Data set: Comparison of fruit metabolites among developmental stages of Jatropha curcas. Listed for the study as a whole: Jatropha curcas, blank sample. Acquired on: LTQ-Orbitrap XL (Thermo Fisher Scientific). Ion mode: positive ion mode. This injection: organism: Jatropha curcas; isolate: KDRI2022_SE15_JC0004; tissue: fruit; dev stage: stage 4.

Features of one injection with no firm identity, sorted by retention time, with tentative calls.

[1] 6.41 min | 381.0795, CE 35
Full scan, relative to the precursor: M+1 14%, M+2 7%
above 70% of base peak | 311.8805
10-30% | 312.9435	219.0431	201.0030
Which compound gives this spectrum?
Reads as inorganic or metal-containing ion. This scan alone may not settle the call. Estimated probability 0.78.

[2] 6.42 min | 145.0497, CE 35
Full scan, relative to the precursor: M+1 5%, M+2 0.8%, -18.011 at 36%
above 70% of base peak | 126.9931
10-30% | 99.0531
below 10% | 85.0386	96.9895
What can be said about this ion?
Tentative composition C6H9O4+. This scan alone may not settle the call. Some main peaks are unassigned, so the spectrum may be mixed.

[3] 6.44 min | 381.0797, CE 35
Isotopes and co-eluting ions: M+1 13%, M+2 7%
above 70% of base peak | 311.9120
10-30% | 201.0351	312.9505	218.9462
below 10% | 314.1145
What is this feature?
Reads as inorganic or metal-containing ion. Estimated probability 0.65.

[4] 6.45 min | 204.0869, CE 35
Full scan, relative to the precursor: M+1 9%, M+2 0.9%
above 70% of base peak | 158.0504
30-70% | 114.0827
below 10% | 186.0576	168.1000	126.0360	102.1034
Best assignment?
Tentative composition C8H14NO5+. Another ion of the same compound would help confirm this. Some main peaks are unassigned, so the spectrum may be mixed.

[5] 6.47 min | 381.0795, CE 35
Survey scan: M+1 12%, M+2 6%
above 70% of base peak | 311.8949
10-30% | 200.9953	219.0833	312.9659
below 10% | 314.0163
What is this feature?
Reads as inorganic or metal-containing ion. This scan alone may not settle the call. Estimated probability 0.78.

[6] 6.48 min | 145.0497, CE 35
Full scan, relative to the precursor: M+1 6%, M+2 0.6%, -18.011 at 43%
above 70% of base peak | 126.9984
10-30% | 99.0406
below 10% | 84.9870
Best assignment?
Tentative composition C6H9O4+. This scan alone may not settle the call. Some main peaks are unassigned, so the spectrum may be mixed.

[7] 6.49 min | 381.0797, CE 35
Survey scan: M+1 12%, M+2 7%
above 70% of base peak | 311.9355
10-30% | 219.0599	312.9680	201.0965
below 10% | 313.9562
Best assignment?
Reads as inorganic or metal-containing ion. This scan alone may not settle the call. Estimated probability 0.78.

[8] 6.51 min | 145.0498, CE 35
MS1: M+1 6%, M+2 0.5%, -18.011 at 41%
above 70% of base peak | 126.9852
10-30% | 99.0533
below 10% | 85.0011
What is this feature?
Tentative composition C6H9O4+. This scan alone may not settle the call. Some main peaks are unassigned, so the spectrum may be mixed.

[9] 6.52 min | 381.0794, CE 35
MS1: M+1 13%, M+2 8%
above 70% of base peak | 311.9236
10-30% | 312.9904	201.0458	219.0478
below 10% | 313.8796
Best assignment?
Reads as inorganic or metal-containing ion. This scan alone may not settle the call. Estimated probability 0.78.

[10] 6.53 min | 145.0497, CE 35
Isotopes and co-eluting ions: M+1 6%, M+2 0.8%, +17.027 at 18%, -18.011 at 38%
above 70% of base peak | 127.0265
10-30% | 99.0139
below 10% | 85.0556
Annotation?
Tentative composition C6H9O4+. This scan alone may not settle the call. Some main peaks are unassigned, so the spectrum may be mixed.

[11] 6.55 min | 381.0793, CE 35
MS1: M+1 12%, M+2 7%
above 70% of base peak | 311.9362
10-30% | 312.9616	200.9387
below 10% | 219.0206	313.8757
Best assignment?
Reads as inorganic or metal-containing ion. This scan alone may not settle the call. Estimated probability 0.78.

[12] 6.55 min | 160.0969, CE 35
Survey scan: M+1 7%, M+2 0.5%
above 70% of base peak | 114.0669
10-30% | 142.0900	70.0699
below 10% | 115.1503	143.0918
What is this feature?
Tentative composition C7H14NO3+. This scan alone may not settle the call. Estimated probability 0.88.

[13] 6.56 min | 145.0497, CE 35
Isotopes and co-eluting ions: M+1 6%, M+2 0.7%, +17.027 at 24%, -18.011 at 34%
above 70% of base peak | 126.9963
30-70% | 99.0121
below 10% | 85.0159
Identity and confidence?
Tentative composition C6H9O4+. Some main peaks are unassigned, so the spectrum may be mixed.

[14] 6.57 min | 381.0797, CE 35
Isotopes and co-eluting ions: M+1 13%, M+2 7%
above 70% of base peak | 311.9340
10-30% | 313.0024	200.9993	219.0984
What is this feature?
Reads as inorganic or metal-containing ion. This scan alone may not settle the call. Estimated probability 0.78.

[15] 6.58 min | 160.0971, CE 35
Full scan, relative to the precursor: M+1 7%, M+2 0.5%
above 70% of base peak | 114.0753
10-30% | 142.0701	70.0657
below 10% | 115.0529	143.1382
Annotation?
The ion is C7H14NO3+. This scan alone may not settle the call. Some main peaks are unassigned, so the spectrum may be mixed.

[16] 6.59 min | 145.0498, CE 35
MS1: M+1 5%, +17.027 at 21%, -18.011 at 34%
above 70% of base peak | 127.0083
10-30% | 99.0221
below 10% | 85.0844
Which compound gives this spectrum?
Tentative composition C6H9O4+. Another ion of the same compound would help confirm this. Some main peaks are unassigned, so the spectrum may be mixed.

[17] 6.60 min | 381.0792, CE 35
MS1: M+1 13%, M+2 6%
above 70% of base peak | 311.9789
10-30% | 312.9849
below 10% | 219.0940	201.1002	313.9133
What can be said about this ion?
Reads as inorganic or metal-containing ion. Estimated probability 0.65.

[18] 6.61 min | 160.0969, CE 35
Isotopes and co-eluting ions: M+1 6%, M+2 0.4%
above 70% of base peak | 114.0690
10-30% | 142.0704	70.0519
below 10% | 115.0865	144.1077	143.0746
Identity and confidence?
Tentative composition C7H14NO3+. Estimated probability 0.58.

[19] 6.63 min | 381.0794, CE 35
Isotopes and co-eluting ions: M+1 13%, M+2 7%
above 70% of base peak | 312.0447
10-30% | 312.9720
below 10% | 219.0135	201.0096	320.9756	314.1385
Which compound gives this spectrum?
Reads as inorganic or metal-containing ion. This scan alone may not settle the call. Estimated probability 0.78.

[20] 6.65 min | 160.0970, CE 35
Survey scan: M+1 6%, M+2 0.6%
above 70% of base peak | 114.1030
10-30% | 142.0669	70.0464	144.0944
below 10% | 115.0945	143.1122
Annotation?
Tentative composition C7H14NO3+. This scan alone may not settle the call.

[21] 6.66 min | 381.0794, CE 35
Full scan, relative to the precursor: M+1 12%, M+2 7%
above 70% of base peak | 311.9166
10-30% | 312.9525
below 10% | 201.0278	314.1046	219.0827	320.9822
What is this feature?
Reads as inorganic or metal-containing ion. This scan alone may not settle the call. Estimated probability 0.78.

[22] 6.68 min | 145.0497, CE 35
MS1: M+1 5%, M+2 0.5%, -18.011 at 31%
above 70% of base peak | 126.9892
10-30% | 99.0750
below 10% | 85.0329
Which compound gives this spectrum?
Tentative composition C6H9O4+. Some main peaks are unassigned, so the spectrum may be mixed.
